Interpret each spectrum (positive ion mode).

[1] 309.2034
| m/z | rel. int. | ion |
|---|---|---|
| 57.0343 | 66 | C3H5O+ |
| 59.0499 | 752 | C3H7O+ |
| 67.0327 | 41 |  |
| 111.0419 | 51 | C4H8NaO2+ |
| 117.0913 | 113 | C6H13O2+ |
| 181.0856 | 47 |  |
| 221.1504 | 70 |  |
| 229.0522 | 43 |  |
| 277.1985 | 55 |  |
| 295.2114 | 349 |  |
| 296.2150 | 49 |  |
| 305.1187 | 72 |  |
| 307.1352 | 393 |  |
| 309.2033 | 999 | precursor |
Interpretation: Best ion formula, uncertain: C16H30NaO4+. This spectrum alone may not be enough to confirm it. Retention time: 1673 s.

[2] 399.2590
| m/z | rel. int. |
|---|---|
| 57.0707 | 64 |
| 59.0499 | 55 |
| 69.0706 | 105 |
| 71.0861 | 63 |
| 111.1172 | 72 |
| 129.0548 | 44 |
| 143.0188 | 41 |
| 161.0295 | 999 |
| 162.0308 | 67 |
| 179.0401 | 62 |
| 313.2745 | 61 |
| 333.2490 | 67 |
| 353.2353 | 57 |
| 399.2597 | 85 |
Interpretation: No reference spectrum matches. No formula scored well. Fragments with one fitting formula: 111.1172 C8H15+, 71.0861 C5H11+, 69.0706 C5H9+. Retention time: 1707 s.

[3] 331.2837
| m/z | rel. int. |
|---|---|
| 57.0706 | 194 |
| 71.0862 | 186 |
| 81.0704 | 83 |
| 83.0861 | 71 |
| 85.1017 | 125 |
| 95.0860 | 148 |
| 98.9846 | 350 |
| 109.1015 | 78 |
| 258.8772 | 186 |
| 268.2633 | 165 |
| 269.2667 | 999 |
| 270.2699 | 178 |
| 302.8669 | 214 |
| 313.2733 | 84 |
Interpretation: Best ion formula, uncertain: C19H39O4+. Retention time: 1709 s.

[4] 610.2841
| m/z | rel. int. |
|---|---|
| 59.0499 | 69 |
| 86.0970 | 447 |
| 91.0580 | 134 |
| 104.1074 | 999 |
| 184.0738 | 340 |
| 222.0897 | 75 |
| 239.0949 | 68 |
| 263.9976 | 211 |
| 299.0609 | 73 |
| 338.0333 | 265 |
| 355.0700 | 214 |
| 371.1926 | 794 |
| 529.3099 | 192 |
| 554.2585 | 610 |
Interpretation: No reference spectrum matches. No formula scored well. Fragments with one fitting formula: 104.1074 C5H14NO+, 86.0970 C5H12N+, 59.0499 C3H7O+. Often a marker: 104.1074 (choline); isomers are possible. Retention time: 1709 s.

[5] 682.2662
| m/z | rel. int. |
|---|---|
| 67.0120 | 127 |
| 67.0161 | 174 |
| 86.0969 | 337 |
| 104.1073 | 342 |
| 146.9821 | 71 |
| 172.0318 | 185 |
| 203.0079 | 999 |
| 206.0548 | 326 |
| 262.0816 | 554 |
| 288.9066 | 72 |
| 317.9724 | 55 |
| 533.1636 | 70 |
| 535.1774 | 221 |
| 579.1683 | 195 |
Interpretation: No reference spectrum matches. No formula scored well. Fragments with one fitting formula: 104.1073 C5H14NO+, 86.0969 C5H12N+. Often a marker: 104.1073 (choline), 86.0969 (leucine or isoleucine immonium); isomers are possible. Retention time: 1718 s.

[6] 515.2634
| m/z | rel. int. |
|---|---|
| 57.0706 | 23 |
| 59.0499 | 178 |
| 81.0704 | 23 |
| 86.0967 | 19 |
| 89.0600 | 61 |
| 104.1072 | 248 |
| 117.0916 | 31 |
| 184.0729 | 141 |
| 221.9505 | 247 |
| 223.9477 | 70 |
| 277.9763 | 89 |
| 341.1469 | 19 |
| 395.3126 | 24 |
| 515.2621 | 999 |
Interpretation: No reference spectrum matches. No formula scored well. Fragments with one fitting formula: 117.0916 C6H13O2+, 104.1072 C5H14NO+, 89.0600 C4H9O2+, 86.0967 C5H12N+, 81.0704 C6H9+, 57.0706 C4H9+. Often a marker: 104.1072 (choline), 89.0600 (polyethylene glycol unit); isomers are possible. Retention time: 1722 s.

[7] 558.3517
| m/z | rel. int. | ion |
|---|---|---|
| 57.0343 | 70 | C3H5O+ |
| 59.0499 | 627 | C3H7O+ |
| 86.0968 | 243 | C5H12N+ |
| 104.1073 | 999 | C5H14NO+ |
| 117.0912 | 219 | C6H13O2+ |
| 146.9818 | 203 | C2H5NaO4P+ |
| 184.0732 | 134 |  |
| 353.3043 | 69 | C20H42NaO3+ |
| 499.2794 | 764 | C24H45NaO7P+ (C3H9N lost) |
| 500.2825 | 107 |  |
| 501.1868 | 80 |  |
Interpretation: Likely formula C27H54NO7P ([M+Na]+, ion C27H54NNaO7P+). Likely class: Glycerophospholipids. Retention time: 1732 s.

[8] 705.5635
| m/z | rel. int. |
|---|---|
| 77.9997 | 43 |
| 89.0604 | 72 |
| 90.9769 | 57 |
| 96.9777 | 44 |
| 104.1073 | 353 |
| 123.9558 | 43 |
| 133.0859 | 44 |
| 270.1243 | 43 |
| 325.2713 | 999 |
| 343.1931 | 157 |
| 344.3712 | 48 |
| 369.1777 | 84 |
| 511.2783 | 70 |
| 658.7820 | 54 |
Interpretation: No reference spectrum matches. No formula scored well. Fragments with one fitting formula: 104.1073 C5H14NO+, 89.0604 C4H9O2+. Often a marker: 104.1073 (choline); isomers are possible. Retention time: 1734 s.

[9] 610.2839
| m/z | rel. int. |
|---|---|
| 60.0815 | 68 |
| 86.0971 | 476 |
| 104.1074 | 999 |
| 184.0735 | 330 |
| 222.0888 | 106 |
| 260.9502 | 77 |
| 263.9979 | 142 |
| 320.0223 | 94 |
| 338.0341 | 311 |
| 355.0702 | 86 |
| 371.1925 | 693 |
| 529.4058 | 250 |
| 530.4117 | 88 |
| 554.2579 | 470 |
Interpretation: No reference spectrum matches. No formula scored well. Fragments with one fitting formula: 104.1074 C5H14NO+, 86.0971 C5H12N+, 60.0815 C3H10N+. Often a marker: 104.1074 (choline); isomers are possible. Retention time: 1738 s.

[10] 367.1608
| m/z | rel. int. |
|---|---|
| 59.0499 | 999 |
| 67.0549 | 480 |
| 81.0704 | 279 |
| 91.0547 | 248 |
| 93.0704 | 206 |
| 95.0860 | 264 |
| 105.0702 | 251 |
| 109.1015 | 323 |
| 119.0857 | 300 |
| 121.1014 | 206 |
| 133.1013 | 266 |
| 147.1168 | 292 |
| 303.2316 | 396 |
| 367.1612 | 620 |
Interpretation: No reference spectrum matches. No formula scored well. Fragments with one fitting formula: 147.1168 C11H15+, 133.1013 C10H13+, 121.1014 C9H13+, 119.0857 C9H11+, 109.1015 C8H13+, 105.0702 C8H9+, 95.0860 C7H11+, 93.0704 C7H9+, 91.0547 C7H7+, 81.0704 C6H9+, 67.0549 C5H7+. Often a marker: 91.0547 (benzyl or tropylium); isomers are possible. Retention time: 1745 s.

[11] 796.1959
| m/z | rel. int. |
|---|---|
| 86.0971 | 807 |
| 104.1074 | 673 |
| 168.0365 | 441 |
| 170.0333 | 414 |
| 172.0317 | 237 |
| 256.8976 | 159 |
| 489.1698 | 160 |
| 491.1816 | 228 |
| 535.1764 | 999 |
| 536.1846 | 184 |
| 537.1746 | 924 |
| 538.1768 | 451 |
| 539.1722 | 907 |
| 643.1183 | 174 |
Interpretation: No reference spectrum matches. No formula scored well. Fragments with one fitting formula: 104.1074 C5H14NO+, 86.0971 C5H12N+. Often a marker: 104.1074 (choline), 86.0971 (leucine or isoleucine immonium); isomers are possible. Retention time: 1753 s.

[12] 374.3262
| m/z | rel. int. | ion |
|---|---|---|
| 67.0550 | 270 | C5H7+ |
| 69.0706 | 300 | C5H9+ |
| 81.0705 | 451 | C6H9+ |
| 83.0861 | 422 | C6H11+ |
| 95.0859 | 687 | C7H11+ |
| 97.1016 | 371 | C7H13+ |
| 109.1015 | 491 | C8H13+ |
| 121.1014 | 440 | C9H13+ |
| 135.1171 | 491 | C10H15+ |
| 247.2420 | 645 | C18H31+ |
| 265.2526 | 999 | C18H33O+ |
| 315.1299 | 458 |  |
| 329.1453 | 743 |  |
| 339.2893 | 907 | C21H39O3+ (H2O + NH3 lost) |
Interpretation: Likely the lipid MG 18:1 (C21H40O4, [M+NH4]+). Retention time: 1799 s.

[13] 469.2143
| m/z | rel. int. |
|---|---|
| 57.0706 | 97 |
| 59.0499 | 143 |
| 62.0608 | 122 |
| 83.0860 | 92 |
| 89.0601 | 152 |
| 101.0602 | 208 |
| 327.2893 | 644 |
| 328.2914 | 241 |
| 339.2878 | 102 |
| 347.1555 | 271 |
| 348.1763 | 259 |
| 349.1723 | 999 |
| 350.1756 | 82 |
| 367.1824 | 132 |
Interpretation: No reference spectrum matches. No formula scored well. Fragments with one fitting formula: 101.0602 C5H9O2+, 89.0601 C4H9O2+, 83.0860 C6H11+. Often a marker: 89.0601 (polyethylene glycol unit); isomers are possible. Retention time: 1800 s.

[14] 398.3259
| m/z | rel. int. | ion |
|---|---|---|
| 57.0707 | 440 | C4H9+ |
| 59.0499 | 699 | C3H7O+ |
| 69.0706 | 999 | C5H9+ |
| 71.0862 | 290 | C5H11+ |
| 81.0706 | 351 | C6H9+ |
| 85.1018 | 207 | C6H13+ |
| 95.0859 | 315 | C7H11+ |
| 109.1012 | 302 | C8H13+ |
| 111.1172 | 777 | C8H15+ |
| 121.1014 | 251 | C9H13+ |
| 271.2426 | 281 | C20H31+ |
| 289.2536 | 220 | C20H33O+ |
| 344.7967 | 202 |  |
| 367.2830 | 213 |  |
Interpretation: Tentatively the lipid MG 20:3 (C23H40O4, [M+NH4]+). Retention time: 1802 s.

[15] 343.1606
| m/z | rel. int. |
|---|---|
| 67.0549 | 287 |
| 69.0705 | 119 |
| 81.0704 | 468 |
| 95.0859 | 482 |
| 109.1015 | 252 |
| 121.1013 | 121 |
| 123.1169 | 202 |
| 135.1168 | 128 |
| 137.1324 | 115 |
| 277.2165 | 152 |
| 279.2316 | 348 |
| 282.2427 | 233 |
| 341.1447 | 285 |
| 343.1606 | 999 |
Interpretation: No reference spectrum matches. No formula scored well. Fragments with one fitting formula: 137.1324 C10H17+, 135.1168 C10H15+, 123.1169 C9H15+, 121.1013 C9H13+, 109.1015 C8H13+, 95.0859 C7H11+, 81.0704 C6H9+, 69.0705 C5H9+, 67.0549 C5H7+. Retention time: 1811 s.

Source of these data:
Organism or sample type: Bathymodiolus puteoserpentis
Instrument: Q Exactive
Preparation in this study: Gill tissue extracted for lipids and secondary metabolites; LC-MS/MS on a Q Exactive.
Material: gill tissue
Dataset: Bathymodiolus comp
